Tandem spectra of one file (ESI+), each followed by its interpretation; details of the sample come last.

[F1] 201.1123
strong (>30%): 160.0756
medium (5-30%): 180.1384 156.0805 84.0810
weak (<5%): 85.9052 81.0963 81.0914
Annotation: Low-mass fragments fit 156.0805 C11H10N+, 84.0810 C5H10N+. No confident formula. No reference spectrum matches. RT 149 s.

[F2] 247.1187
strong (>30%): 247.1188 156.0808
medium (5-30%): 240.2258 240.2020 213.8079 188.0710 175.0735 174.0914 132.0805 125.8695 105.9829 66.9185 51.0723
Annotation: Formula candidates: C12H15N4O2+, score 0.79. If C12H15N4O2+: fragment formulas: 188.0710 C11H10NO2+, 174.0914 C11H12NO+, 156.0808 C11H10N+, 132.0805 C9H10N+. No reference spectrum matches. RT 92 s.

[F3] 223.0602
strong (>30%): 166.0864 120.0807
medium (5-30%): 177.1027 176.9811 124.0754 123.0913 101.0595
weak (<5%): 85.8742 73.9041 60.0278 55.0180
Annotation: Low-mass fragments fit 101.0595 C5H9O2+. No confident formula. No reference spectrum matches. RT 50 s.

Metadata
Organism or sample type: Mus musculus
Acquired on: Q Exactive
Preparation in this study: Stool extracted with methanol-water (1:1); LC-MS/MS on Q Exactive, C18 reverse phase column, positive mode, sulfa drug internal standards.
Extract: methanol-water (1:1)
Method: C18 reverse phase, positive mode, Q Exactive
Strain: C57BL/6N
Sleep: sleep deprivation
Latitude and longitude as deposited: 42.06 N, 87.67 W
Treatment: MV
Material: stool
Time: post stress
Study: ONR Primary - Stool
